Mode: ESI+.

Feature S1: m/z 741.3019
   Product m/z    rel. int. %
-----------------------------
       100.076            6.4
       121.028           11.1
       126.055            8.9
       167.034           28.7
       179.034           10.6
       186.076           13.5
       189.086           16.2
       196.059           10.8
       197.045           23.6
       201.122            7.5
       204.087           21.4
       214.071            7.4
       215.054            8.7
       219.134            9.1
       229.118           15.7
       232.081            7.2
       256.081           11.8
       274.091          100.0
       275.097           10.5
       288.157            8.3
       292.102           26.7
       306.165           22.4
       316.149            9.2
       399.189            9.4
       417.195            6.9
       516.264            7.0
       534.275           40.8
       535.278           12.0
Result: Small ions: 100.076 C5H10NO+. Candidate ion formulas, none certain: C29H49N4O18+ 0.13. Retention time: 1.6 min.

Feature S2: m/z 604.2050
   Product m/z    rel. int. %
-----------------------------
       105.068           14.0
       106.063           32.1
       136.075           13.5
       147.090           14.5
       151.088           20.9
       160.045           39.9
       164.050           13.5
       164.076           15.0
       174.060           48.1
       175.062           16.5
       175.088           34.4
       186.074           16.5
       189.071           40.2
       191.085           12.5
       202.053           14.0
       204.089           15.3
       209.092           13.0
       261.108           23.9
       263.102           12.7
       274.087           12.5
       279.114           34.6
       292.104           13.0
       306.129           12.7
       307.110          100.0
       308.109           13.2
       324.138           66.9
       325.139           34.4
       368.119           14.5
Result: Small ions: 147.090 C9H11N2+. Retention time: 1.6 min.

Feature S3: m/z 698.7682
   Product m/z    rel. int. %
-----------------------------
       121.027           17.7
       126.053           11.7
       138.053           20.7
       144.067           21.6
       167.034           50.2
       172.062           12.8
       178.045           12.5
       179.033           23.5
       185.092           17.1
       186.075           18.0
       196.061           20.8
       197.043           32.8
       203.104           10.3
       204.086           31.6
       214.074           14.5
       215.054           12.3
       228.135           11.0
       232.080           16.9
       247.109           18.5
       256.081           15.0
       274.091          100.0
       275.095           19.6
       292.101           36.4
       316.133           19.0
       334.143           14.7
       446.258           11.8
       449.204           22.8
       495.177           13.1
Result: Not annotated. Retention time: 1.6 min.

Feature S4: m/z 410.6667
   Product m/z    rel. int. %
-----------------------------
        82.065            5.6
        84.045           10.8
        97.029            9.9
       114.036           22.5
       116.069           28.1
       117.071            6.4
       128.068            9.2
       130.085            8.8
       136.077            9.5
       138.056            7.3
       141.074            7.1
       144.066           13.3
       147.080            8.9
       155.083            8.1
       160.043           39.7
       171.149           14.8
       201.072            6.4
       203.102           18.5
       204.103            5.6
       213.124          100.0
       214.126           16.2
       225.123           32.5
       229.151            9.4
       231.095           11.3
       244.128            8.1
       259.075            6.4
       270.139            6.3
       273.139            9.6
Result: Small ions: 171.149 C9H19N2O+, 144.066 C6H10NO3+, 116.069 C5H10NO2+, 84.045 C4H6NO+, 82.065 C5H8N+. Retention time: 1.7 min.

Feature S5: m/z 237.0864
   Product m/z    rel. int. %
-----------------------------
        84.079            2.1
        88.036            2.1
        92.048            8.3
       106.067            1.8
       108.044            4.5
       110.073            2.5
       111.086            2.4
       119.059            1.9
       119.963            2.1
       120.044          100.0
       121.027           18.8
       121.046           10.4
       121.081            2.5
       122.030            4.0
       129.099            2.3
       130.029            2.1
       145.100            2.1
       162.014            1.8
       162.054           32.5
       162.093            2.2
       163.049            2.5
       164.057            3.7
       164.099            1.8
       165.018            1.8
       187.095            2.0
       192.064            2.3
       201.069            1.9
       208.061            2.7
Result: [M+H]+ of C11H12N2O4, probably 2-[(4-acetamidobenzoyl)amino]acetic acid, CC(=O)Nc1ccc(C(=O)NCC(=O)O)cc1. Class: Benzene and substituted derivatives. Estimated probability 0.73. Retention time: 1.7 min.
Possible structures for C11H12N2O4 [M+H]+ (probability): 2-[(4-acetamidobenzoyl)amino]acetic acid, CC(=O)Nc1ccc(C(=O)NCC(=O)O)cc1 0.73 | something else 0.27
Peaks: m/z 162.054 C9H8NO2+ (loss of C2H5NO2) | m/z 121.027 C7H5O2+ | m/z 120.044 C7H6NO+ | m/z 108.044 C6H6NO+ | m/z 92.048 C6H6N+

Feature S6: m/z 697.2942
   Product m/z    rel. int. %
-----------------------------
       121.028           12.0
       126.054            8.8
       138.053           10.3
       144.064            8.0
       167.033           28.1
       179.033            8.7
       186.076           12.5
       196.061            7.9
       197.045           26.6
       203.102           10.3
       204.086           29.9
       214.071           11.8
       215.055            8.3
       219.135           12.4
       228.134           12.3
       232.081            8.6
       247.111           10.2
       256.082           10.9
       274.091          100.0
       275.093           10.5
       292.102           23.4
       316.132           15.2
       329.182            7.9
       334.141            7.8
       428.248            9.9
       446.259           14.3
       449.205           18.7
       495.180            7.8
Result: Small ions: 144.064 C6H10NO3+. Retention time: 1.7 min.

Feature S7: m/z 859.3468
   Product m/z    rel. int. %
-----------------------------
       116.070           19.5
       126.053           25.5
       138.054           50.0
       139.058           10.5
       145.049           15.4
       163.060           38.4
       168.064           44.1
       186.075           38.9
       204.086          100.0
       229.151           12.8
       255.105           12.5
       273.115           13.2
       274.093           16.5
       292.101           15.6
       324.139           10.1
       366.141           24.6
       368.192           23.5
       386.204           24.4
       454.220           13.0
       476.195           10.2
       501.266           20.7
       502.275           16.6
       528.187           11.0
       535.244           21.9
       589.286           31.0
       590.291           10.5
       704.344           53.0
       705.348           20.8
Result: Losses from the precursor: C12H20O10 to 535.244. Small ions: 116.070 C5H10NO2+. Retention time: 1.7 min.

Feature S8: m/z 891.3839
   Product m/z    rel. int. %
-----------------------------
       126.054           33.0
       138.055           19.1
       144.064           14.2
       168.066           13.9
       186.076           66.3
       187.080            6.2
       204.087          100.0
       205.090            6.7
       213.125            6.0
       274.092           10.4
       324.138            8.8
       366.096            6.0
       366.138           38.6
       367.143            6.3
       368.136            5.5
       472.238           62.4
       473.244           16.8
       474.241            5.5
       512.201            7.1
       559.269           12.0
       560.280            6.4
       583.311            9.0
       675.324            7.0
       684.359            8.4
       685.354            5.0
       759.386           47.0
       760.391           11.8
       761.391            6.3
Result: Small ions: 144.064 C6H10NO3+, 138.055 C7H8NO2+. Retention time: 1.7 min.

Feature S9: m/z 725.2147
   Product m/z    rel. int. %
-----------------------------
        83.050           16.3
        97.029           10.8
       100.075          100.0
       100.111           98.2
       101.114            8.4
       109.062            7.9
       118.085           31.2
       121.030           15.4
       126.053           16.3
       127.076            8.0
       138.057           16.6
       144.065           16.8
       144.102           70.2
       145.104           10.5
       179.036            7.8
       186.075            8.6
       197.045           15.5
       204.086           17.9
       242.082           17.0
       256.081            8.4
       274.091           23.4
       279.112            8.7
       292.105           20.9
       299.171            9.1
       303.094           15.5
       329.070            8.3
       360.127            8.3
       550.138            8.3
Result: Small ions: 144.102 C7H14NO2+, 144.065 C6H10NO3+, 118.085 C5H12NO2+, 100.111 C6H14N+. Retention time: 1.7 min.

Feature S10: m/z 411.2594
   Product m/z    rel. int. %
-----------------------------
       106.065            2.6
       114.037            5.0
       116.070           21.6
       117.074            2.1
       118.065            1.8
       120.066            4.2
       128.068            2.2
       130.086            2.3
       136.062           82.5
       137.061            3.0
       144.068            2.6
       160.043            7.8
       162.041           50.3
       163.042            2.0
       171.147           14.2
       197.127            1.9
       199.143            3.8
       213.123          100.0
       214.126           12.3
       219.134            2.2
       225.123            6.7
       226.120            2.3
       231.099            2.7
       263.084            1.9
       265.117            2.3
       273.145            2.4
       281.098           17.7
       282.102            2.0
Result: [M+H]+ of C20H34N4O5; a weak lead is CC(C)C(N)C(=O)NC(C(=O)N1CCCC1C(=O)N1CCCC1C(=O)O)C(C)C or something close to it. Class: Polypeptides. Estimated probability 0.63. Retention time: 1.7 min.
Possible structures for C20H34N4O5 [M+H]+ (probability): CC(C)C(N)C(=O)NC(C(=O)N1CCCC1C(=O)N1CCCC1C(=O)O)C(C)C 0.63 | something else 0.37
Peaks: m/z 281.098 C12H15N3O5+• | m/z 225.123 C11H17N2O3+ | m/z 213.123 C10H17N2O3+ | m/z 136.062 C7H8N2O+• | m/z 116.070 C5H10NO2+

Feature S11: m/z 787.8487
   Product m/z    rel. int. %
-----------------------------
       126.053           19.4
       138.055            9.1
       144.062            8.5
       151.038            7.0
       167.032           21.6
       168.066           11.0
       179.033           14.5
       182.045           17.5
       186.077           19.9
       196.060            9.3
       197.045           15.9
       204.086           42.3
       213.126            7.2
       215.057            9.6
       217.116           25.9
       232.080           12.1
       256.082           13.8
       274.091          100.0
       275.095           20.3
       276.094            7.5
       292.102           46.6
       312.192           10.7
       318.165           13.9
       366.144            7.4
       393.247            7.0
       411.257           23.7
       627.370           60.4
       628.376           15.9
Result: Small ions: 168.066 C8H10NO3+, 138.055 C7H8NO2+. Retention time: 1.7 min.

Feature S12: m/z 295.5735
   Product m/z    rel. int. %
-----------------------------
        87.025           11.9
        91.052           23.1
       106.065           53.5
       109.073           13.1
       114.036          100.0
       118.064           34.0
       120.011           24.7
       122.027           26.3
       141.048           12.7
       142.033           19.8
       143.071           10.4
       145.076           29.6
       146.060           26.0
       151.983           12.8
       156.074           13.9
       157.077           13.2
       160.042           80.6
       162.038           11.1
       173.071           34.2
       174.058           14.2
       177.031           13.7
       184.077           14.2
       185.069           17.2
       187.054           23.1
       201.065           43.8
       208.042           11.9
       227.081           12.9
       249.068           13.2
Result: No confident match or formula. Retention time: 1.8 min.

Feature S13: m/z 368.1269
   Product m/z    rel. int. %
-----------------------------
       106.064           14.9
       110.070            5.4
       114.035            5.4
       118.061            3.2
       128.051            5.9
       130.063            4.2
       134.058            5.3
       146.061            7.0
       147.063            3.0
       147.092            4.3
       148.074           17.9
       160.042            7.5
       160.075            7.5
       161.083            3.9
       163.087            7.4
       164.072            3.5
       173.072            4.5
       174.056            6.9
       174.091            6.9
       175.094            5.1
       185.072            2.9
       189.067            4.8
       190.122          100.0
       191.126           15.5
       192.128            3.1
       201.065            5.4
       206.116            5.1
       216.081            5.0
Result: Ion formula probably C16H22N3O5S+. Estimated probability 0.68. Retention time: 1.8 min.
Possible structures for C16H21N3O5S [M+H]+ (probability): CC1(C)SC(C(NC(=O)C(N)c2ccccc2)C(=O)O)NC1C(=O)O 0.39 | CC1(C)SC(C(NC(=O)C(N)c2ccccc2)C2OO2)NC1C(=O)O 0.03 | CC(C)(S)C(N=CC(NC(=O)C(N)c1ccccc1)C(=O)O)C(=O)O (in silico) 0.03 | something else 0.55
Peaks: m/z 206.116 C12H16NO2+ | m/z 201.065 C11H9N2O2+ | m/z 190.122 C12H16NO+ | m/z 174.091 C11H12NO+ | m/z 163.087 C9H11N2O+ | m/z 160.075 C10H10NO+ | m/z 160.042 C6H10NO2S+ | m/z 148.074 C9H10NO+ | m/z 128.051 C6H10NS+ | m/z 110.070 C5H8N3+ | m/z 106.064 C7H8N+

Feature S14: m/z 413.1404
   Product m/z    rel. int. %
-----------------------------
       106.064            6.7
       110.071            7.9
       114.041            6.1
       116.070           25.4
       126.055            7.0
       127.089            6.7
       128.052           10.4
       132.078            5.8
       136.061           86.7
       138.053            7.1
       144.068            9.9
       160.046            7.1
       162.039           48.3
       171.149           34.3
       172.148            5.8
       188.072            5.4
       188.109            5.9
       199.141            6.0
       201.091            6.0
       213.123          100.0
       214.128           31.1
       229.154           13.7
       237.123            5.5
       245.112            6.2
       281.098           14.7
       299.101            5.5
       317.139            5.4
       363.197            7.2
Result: [M+H]+ of C15H20N6O8, probably N6-Threonylcarbamoyladenosine, CC(O)C(NC(=O)Nc1ncnc2c1ncn2C1OC(CO)C(O)C1O)C(=O)O. Class: Purine nucleosides. Estimated probability 0.76. Retention time: 1.8 min.
Possible structures for C15H20N6O8 [M+H]+ (probability): N6-Threonylcarbamoyladenosine, CC(O)C(NC(=O)Nc1ncnc2c1ncn2C1OC(CO)C(O)C1O)C(=O)O 0.76 | something else 0.24
Peaks: m/z 281.098 C10H13N6O4+ | m/z 237.123 C12H17N2O3+ | m/z 213.123 C10H17N2O3+ | m/z 126.055 C6H8NO2+ | m/z 116.070 C5H10NO2+ | m/z 110.071 C5H8N3+ | m/z 106.064 C7H8N+

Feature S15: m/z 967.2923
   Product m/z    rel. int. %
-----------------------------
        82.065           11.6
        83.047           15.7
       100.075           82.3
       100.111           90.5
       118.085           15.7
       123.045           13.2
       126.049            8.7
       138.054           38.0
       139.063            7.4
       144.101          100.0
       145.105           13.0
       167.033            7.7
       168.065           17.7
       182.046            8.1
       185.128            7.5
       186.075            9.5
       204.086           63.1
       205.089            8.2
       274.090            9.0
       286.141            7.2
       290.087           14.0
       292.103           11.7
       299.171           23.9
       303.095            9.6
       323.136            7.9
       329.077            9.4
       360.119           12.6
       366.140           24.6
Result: Small ions: 118.085 C5H12NO2+, 100.111 C6H14N+, 82.065 C5H8N+. Retention time: 1.8 min.

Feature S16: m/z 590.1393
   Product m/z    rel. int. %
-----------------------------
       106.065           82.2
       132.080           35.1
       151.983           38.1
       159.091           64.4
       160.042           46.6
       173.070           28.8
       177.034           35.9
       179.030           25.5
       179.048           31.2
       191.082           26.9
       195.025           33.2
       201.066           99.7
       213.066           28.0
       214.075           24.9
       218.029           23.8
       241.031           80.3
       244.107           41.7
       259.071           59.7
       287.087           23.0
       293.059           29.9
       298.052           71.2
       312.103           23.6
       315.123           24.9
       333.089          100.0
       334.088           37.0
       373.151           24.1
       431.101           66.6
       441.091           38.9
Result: C22H32N5O8S3+; most likely C22H31N5O8S3 as [M+H]+. No structure assigned. Estimated probability 0.78. Retention time: 1.8 min.
Possible structures for C22H31N5O8S3 [M+H]+ (probability): CC1(C)SC(C(NC(=O)C(N)c2ccccc2)C(=O)NC(CSSCC(N)C(=O)O)C(=O)O)NC1C(=O)O (in silico) 0.21 | something else 0.79
Peaks: m/z 201.066 C11H9N2O2+ | m/z 191.082 C10H11N2O2+ | m/z 173.070 C10H9N2O+ | m/z 160.042 C6H10NO2S+ | m/z 159.091 C10H11N2+ | m/z 132.080 C9H10N+ | m/z 106.065 C7H8N+

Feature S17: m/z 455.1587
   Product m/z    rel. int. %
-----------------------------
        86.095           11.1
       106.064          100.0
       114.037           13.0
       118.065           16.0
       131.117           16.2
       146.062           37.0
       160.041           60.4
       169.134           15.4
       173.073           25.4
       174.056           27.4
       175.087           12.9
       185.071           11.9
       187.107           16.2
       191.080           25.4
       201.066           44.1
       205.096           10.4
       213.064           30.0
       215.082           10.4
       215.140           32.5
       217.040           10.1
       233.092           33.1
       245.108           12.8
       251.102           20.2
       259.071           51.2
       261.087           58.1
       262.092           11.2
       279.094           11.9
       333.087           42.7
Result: C19H27N4O7S+; most likely C19H26N4O7S as [M+H]+. No structure assigned. Estimated probability 0.81. Retention time: 1.8 min.
Possible structures for C19H26N4O7S [M+H]+ (probability): CC1(C)SC(C(NC(=O)C(N)c2ccccc2)C(=O)NC(CO)C(=O)O)NC1C(=O)O (in silico) 0.15 | something else 0.85
Peaks: m/z 333.087 C16H17N2O4S+ | m/z 261.087 C13H13N2O4+ | m/z 251.102 C12H15N2O4+ | m/z 233.092 C12H13N2O3+ | m/z 215.140 C13H17N3+• | m/z 205.096 C11H13N2O2+ | m/z 201.066 C11H9N2O2+ | m/z 191.080 C10H11N2O2+ | m/z 187.107 C8H15N2O3+ | m/z 173.073 C7H13N2OS+ | m/z 169.134 C9H17N2O+ | m/z 160.041 C6H10NO2S+ | m/z 131.117 C6H15N2O+ | m/z 118.065 C8H8N+ | m/z 114.037 C5H8NS+ | m/z 106.064 C7H8N+ | m/z 86.095 C5H12N+

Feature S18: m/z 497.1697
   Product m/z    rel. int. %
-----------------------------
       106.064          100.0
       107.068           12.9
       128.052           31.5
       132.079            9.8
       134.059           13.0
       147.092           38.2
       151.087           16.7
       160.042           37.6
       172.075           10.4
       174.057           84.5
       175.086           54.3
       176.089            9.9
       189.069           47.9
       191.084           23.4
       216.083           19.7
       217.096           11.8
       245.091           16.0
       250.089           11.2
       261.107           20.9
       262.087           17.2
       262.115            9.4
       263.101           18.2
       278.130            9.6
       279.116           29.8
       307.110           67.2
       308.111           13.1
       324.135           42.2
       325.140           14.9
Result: Reads as calcium adduct ion (CaC17H35N3O9S+). Estimated probability 0.57. Retention time: 1.8 min.

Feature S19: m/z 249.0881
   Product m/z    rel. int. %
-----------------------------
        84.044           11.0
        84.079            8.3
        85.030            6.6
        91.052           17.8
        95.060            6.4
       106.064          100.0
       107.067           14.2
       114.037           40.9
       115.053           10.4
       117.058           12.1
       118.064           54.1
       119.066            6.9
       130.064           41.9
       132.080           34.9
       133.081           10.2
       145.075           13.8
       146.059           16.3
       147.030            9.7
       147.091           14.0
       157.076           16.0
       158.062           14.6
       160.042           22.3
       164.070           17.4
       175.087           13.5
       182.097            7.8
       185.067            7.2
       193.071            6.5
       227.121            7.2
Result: Losses from the precursor: C2H2O3 to 175.087. Small ions: 147.091 C9H11N2+, 145.075 C9H9N2+, 132.080 C9H10N+, 130.064 C9H8N+, 118.064 C8H8N+, 115.053 C9H7+, 106.064 C7H8N+, 95.060 C5H7N2+, 84.044 C4H6NO+. Often a marker: 130.064 (indole methylene); isomers are possible. Retention time: 1.8 min.

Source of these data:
Organism: Mus musculus
MS platform: impact
Study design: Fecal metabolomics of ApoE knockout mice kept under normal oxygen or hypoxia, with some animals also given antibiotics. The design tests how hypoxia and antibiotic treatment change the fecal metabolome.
Genotype: ApoE knockout
Material: feces
Data set: ApoE-Knockout Mice Hypoxia Antibiotics
